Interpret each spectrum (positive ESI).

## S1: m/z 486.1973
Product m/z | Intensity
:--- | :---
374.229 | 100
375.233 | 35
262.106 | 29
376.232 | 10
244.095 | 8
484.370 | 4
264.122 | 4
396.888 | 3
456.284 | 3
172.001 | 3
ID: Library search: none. Tentative formulas, best first: C18H39ClNNaO8P+, score 0.56. If right, neutral C18H39ClNO8P, [M+Na]+. Retention time: 8.2 min.

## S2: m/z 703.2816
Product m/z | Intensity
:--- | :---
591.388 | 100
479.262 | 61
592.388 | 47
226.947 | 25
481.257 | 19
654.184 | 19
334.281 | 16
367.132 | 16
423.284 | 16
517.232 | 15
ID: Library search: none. No formula scored well. Retention time: 8.3 min.

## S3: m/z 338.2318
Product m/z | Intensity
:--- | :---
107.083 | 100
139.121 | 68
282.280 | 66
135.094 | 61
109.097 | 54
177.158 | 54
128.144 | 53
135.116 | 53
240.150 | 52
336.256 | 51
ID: Tentative composition C19H32NO4+. Some main peaks are unassigned, so the spectrum may be mixed. Retention time: 8.3 min.

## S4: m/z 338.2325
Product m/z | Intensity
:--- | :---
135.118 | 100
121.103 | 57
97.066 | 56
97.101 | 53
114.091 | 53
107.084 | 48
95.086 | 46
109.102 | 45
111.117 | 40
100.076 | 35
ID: Tentative composition C19H32NO4+. Retention time: 8.3 min.
Fragment ions: 95.086 = C7H11+; 97.066 = C6H9O+; 97.101 = C7H13+; 100.076 = C5H10NO+; 107.084 = C8H11+; 109.102 = C8H13+; 111.117 = C8H15+; 114.091 = C6H12NO+; 121.103 = C9H13+; 135.118 = C10H15+

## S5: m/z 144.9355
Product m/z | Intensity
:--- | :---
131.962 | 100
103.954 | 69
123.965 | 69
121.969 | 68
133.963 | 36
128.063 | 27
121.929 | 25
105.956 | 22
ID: Reads as inorganic or metal-containing ion. Retention time: 8.4 min.

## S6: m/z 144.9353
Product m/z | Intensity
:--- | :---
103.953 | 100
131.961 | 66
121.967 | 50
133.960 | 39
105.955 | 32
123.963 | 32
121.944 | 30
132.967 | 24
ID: Reads as inorganic or metal-containing ion. Retention time: 8.4 min.

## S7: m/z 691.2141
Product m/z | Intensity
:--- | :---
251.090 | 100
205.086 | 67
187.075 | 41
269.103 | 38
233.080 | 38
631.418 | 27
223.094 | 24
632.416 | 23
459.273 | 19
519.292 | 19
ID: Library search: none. Tentative formulas, best first: C38H36NaO11+, score 0.08. Retention time: 8.5 min.

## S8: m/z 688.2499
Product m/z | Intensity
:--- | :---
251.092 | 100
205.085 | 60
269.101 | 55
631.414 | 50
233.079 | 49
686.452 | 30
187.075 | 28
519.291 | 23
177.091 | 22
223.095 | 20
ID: Tentative composition C30H42NO17+. Retention time: 8.5 min.
Fragment ions: 177.091 = C11H13O2+; 187.075 = C12H11O2+; 205.085 = C12H13O3+; 223.095 = C12H15O4+; 233.079 = C13H13O4+; 251.092 = C13H15O5+; 269.101 = C13H17O6+

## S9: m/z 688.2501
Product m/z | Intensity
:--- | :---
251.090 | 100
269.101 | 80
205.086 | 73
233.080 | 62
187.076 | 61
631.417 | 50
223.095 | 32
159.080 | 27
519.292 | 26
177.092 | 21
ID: Tentative composition C30H42NO17+. Retention time: 8.5 min.
Fragment ions: 159.080 = C11H11O+; 177.092 = C11H13O2+; 187.076 = C12H11O2+; 205.086 = C12H13O3+; 223.095 = C12H15O4+; 233.080 = C13H13O4+; 251.090 = C13H15O5+; 269.101 = C13H17O6+

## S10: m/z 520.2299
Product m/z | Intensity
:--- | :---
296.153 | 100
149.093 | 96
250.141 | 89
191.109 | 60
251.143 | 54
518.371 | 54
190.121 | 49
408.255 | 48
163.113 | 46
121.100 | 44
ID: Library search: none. No formula scored well. Retention time: 8.6 min.

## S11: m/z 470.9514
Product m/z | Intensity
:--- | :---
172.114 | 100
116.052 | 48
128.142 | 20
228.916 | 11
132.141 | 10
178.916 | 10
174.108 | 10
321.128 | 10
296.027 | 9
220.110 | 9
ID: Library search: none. No formula scored well. Fragments with one fitting formula: 132.141 C7H18NO+, 128.142 C8H18N+. Retention time: 8.7 min.

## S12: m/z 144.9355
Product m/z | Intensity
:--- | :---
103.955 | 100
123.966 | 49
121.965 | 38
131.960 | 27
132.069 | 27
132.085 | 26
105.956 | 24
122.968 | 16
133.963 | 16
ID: Reads as inorganic or metal-containing ion. Retention time: 8.7 min.

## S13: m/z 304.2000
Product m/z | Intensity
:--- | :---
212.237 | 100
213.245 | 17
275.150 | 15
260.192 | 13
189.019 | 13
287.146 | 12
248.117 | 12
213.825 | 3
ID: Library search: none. Tentative formulas, best first: C15H31NO3P+, score 0.10. Retention time: 8.8 min.

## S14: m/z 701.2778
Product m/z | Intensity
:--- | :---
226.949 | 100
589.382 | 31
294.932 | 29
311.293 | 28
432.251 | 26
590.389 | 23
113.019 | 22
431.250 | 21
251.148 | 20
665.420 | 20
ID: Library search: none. No formula scored well. Retention time: 8.9 min.

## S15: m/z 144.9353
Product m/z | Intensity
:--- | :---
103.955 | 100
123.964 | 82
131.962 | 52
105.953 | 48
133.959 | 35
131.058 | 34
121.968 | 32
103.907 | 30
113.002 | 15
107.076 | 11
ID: Reads as inorganic or metal-containing ion. Retention time: 9.0 min.

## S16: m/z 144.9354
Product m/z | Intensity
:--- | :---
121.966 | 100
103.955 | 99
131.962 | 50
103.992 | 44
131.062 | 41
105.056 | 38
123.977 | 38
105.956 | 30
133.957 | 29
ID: Reads as inorganic or metal-containing ion. Retention time: 9.0 min.

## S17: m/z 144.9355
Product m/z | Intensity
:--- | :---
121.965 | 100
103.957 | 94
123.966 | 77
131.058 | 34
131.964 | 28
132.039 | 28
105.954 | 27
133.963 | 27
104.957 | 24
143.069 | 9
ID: Reads as inorganic or metal-containing ion. Retention time: 9.0 min.

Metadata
MS platform: maXis
Preparation in this study: Compounds diluted from 10 mM DMSO stock to 10 µM in methanol; Kinetex C18 column, 7 min water-acetonitrile gradient with 0.1% formic acid; maXis qTOF, positive ESI, data-dependent MS/MS.
Sample: run type: standard; method: Bruker maXis qTOF, positive ESI, C18 reversed phase LC-MS/MS; material: natural product library compound MLS000563519
Study: NIH Natural Products Library
